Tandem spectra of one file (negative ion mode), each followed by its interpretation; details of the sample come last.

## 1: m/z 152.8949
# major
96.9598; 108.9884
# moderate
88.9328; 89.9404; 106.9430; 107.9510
Likely inorganic or metal-containing ion. Collision energy 35.

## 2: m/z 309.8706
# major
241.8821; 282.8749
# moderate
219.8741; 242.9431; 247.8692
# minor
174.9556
Likely inorganic or metal-containing ion. Collision energy 35.

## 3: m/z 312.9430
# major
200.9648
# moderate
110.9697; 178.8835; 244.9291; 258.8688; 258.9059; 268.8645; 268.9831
Likely inorganic or metal-containing ion. Collision energy 35.

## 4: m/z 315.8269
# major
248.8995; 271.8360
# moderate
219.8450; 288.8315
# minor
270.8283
Likely inorganic or metal-containing ion. Collision energy 35.

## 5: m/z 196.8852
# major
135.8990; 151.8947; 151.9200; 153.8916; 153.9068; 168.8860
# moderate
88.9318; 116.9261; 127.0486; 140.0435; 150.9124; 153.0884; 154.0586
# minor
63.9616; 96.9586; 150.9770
Likely inorganic or metal-containing ion. Collision energy 35.

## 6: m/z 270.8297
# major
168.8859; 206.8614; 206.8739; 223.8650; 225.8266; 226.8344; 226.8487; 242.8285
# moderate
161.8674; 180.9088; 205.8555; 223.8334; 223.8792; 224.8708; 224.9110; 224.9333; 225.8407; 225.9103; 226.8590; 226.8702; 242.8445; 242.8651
Likely inorganic or metal-containing ion. Collision energy 35.

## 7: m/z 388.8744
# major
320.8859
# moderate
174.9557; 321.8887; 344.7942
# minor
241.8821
Likely inorganic or metal-containing ion. Collision energy 35.

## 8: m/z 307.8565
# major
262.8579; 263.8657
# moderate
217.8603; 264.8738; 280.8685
Likely inorganic or metal-containing ion. Collision energy 35.

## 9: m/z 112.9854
# major
68.9954 [CF3- loss of CO2]
# minor
85.0288
Likely Trifluoroacetic acid, O=C(O)C(F)(F)F (C2HF3O2, [M-H]-). Class: Carboxylic acids and derivatives. Collision energy 35.
Structure candidates for C2HF3O2 [M-H]-, most likely first: Trifluoroacetic acid, O=C(O)C(F)(F)F: 0.82; not listed: 0.18

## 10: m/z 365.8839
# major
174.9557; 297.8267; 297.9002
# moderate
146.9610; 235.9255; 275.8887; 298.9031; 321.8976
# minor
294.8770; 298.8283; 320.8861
Likely inorganic or metal-containing ion. Collision energy 35.

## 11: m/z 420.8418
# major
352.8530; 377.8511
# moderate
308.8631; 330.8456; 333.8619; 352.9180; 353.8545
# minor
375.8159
Likely inorganic or metal-containing ion. Collision energy 35.

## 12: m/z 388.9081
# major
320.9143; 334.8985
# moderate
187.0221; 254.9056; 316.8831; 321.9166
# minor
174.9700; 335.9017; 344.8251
Likely inorganic or metal-containing ion. Collision energy 35.

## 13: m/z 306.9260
# major
216.9298 [C7H3BrFO2- loss of C2H2O4]
# moderate
144.9450; 238.9119; 263.8657
Best ion formula, uncertain: C9H5BrFO6-. Collision energy 35.
Structure candidates for C8H4BrFO4 [M+HCOO]-, most likely first: 2-bromo-5-fluoroterephthalic acid, O=C(O)c1cc(Br)c(C(=O)O)cc1F: 0.14; not listed: 0.86

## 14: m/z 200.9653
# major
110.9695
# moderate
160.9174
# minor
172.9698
Likely inorganic or metal-containing ion. Collision energy 35.

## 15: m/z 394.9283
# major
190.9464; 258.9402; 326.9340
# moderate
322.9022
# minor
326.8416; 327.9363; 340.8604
Likely inorganic or metal-containing ion. Collision energy 35.
